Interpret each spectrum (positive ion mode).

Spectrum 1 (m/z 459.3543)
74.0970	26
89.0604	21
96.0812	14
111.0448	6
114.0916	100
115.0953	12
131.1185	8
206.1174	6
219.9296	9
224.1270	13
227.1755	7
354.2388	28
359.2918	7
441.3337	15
By mass alone: 131.1185 C6H15N2O+, 114.0916 C6H12NO+, 111.0448 C6H7O2+, 96.0812 C6H10N+, 89.0604 C4H9O2+, 74.0970 C4H12N+. Candidate ion formulas, none certain: C23H47N4O5+, score 0.15. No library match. Observed at 3.4 min.

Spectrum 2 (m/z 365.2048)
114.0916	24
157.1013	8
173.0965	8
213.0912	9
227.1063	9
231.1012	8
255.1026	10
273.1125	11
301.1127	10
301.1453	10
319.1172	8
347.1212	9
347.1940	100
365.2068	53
Tentative composition C17H30N2NaO5+. This ion alone may not settle the call. Observed at 3.5 min.

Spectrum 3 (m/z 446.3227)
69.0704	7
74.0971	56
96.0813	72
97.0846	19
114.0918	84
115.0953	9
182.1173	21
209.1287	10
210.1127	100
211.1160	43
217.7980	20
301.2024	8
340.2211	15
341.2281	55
By mass alone: 114.0918 C6H12NO+, 96.0813 C6H10N+, 74.0971 C4H12N+, 69.0704 C5H9+. Candidate ion formulas, none certain: C22H44N3O6+, score 0.09. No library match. Observed at 3.4 min.

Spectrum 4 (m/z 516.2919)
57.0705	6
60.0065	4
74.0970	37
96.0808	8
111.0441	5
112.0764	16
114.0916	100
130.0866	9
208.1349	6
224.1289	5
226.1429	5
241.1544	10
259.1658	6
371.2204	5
By mass alone: 130.0866 C6H12NO2+, 114.0916 C6H12NO+, 112.0764 C6H10NO+, 96.0808 C6H10N+, 74.0970 C4H12N+, 57.0705 C4H9+. No confident formula. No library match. Observed at 3.6 min.

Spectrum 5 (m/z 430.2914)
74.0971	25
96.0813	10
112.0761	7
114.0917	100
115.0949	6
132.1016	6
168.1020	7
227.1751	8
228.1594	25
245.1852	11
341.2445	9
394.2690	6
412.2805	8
Candidate ion formulas, none certain: C21H40N3O6+, score 0.65. The first would be C21H39N3O6 as [M+H]+. Assuming C21H40N3O6+: peaks explained: 341.2445 C18H33N2O4+, 228.1594 C12H22NO3+, 168.1020 C9H14NO2+, 132.1016 C6H14NO2+, 114.0917 C6H12NO+, 112.0761 C6H10NO+, 96.0813 C6H10N+, 74.0971 C4H12N+. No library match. Observed at 3.6 min.

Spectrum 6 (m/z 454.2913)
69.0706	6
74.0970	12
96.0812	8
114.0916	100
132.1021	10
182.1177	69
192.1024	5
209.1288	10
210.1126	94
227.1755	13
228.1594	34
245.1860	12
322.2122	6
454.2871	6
C23H40N3O6+; most likely C23H39N3O6 as [M+H]+. No structure assigned. Observed at 3.5 min.
Peak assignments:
  245.1860 C12H25N2O3+
  228.1594 C12H22NO3+
  227.1755 C12H23N2O2+
  210.1126 C11H16NO3+
  209.1288 C11H17N2O2+
  192.1024 C11H14NO2+
  182.1177 C10H16NO2+
  132.1021 C6H14NO2+
  114.0916 C6H12NO+
  96.0812 C6H10N+
  74.0970 C4H12N+
  69.0706 C5H9+
Structure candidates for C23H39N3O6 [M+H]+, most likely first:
  CC1CC(=O)N(CCCCCC(=O)NCCCCCC(=O)NCCCCCC(=O)O)C1=O (in silico) 0.11
  not listed 0.89

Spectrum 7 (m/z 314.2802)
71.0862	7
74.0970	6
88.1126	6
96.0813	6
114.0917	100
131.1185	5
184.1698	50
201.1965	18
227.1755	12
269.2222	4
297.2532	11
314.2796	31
[M+H]+ of C17H35N3O2; a weak lead is 6-amino-N-[6-oxo-6-(pentylamino)hexyl]hexanamide, CCCCCNC(=O)CCCCCNC(=O)CCCCCN or something close to it. Observed at 3.4 min.
Peak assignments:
  314.2796 C17H36N3O2+ (precursor)
  227.1755 C12H23N2O2+ loss of C5H13N
  201.1965 C11H25N2O+
  184.1698 C11H22NO+
  131.1185 C6H15N2O+
  114.0917 C6H12NO+
  96.0813 C6H10N+
  88.1126 C5H14N+
  74.0970 C4H12N+
  71.0862 C5H11+
Structure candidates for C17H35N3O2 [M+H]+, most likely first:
  6-amino-N-[6-oxo-6-(pentylamino)hexyl]hexanamide, CCCCCNC(=O)CCCCCNC(=O)CCCCCN 0.29
  not listed 0.71

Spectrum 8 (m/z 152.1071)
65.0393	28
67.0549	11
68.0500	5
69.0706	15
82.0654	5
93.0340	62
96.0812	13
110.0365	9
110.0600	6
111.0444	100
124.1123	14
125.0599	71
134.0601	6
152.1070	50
C9H14NO+; most likely C9H13NO as [M+H]+. No structure assigned. Observed at 3.5 min.

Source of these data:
Source given for the study: environmental samples
Instrument: Q Exactive HF
Preparation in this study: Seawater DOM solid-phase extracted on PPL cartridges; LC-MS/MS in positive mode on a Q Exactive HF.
Setting: incubation experiment E1
Material: seawater dissolved organic matter
Extract: PPL solid-phase extraction
Method: LC-MS/MS positive mode, Q Exactive HF
Study: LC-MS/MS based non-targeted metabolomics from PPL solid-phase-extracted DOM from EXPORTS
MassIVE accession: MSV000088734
